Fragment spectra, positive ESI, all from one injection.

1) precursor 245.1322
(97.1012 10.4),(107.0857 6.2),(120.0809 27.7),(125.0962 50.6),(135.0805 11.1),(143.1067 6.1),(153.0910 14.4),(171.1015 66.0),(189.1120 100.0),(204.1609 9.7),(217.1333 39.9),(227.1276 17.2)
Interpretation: Small ions: 153.0910 C9H13O2+, 143.1067 C8H15O2+, 125.0962 C8H13O+, 107.0857 C8H11+, 97.1012 C7H13+. Observed at 509 s.

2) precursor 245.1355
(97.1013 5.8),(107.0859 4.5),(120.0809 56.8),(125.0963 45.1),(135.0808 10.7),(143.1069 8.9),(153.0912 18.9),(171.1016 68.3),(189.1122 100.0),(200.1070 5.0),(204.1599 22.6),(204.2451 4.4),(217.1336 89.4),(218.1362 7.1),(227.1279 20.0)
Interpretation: Small ions: 171.1016 C9H15O3+, 120.0809 C8H10N+. Observed at 514 s.

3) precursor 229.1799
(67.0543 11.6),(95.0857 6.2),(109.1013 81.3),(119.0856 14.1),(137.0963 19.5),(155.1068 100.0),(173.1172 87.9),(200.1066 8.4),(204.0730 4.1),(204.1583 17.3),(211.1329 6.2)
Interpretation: Small ions: 173.1172 C9H17O3+, 155.1068 C9H15O2+, 109.1013 C8H13+, 95.0857 C7H11+, 67.0543 C5H7+. Observed at 519 s.

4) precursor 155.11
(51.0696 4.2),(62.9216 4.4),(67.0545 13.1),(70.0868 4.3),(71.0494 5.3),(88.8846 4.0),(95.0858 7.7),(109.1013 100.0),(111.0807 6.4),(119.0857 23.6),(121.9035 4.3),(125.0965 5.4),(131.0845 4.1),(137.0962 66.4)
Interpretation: No confident match or formula. Observed at 520 s.

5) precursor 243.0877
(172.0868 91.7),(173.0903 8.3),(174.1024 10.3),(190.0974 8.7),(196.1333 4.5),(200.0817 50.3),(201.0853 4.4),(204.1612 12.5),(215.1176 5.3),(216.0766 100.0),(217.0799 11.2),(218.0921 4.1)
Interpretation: Small ions: 172.0868 C10H10N3+. Observed at 537 s.

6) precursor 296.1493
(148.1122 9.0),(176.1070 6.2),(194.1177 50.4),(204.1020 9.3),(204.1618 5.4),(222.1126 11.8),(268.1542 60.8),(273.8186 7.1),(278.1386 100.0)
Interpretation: Small ions: 148.1122 C10H14N+. Observed at 595 s.

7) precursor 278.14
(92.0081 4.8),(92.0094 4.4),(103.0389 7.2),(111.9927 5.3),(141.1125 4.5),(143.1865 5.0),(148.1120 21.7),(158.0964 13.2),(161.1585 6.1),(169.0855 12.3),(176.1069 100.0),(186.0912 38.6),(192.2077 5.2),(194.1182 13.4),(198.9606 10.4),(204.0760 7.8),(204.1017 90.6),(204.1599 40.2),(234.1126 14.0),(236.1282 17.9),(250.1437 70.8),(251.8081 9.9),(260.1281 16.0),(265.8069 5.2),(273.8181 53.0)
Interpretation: Small ions: 158.0964 C11H12N+, 148.1120 C10H14N+, 103.0389 C4H7O3+. Observed at 597 s.

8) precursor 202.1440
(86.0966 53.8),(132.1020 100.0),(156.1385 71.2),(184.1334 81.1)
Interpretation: Small ions: 156.1385 C9H18NO+, 132.1020 C6H14NO2+, 86.0966 C5H12N+. Observed at 608 s.

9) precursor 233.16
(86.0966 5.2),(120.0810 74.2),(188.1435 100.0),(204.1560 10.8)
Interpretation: Small ions: 86.0966 C5H12N+. Observed at 631 s.

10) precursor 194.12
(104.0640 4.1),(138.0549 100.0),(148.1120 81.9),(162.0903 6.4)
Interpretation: No confident match or formula. Observed at 646 s.

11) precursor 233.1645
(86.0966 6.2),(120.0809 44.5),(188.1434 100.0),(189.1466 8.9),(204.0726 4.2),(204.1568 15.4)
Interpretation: Small ions: 120.0809 C8H10N+, 86.0966 C5H12N+. Observed at 651 s.

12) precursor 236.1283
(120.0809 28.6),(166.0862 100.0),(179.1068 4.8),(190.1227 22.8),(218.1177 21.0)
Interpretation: Small ions: 166.0862 C9H12NO2+, 120.0809 C8H10N+. Observed at 658 s.

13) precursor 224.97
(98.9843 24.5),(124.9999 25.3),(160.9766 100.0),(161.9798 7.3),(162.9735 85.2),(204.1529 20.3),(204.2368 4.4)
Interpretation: Reads as inorganic or metal-containing ion. (p = 0.80). Observed at 738 s.

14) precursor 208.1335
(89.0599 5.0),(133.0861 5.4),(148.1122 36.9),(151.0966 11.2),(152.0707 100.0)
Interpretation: Small ions: 152.0707 C8H10NO2+, 148.1122 C10H14N+. Observed at 767 s.

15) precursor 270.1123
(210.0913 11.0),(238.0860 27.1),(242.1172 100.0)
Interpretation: Not annotated. Observed at 791 s.

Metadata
Species named by the depositors: Bacteria
Mass spectrometer: LTQ Orbitrap
Study design: Spore-forming bacteria isolated from marine sediments were fermented and their ethyl acetate extracts profiled by LC-HRMS/MS. Molecular networking was used to compare secondary metabolite production between isolation locations and strains, with medium blanks as controls.
Method: LTQ Orbitrap positive mode
Medium: ISP-2 broth with sea salt
Strain: isolate KP062
Material: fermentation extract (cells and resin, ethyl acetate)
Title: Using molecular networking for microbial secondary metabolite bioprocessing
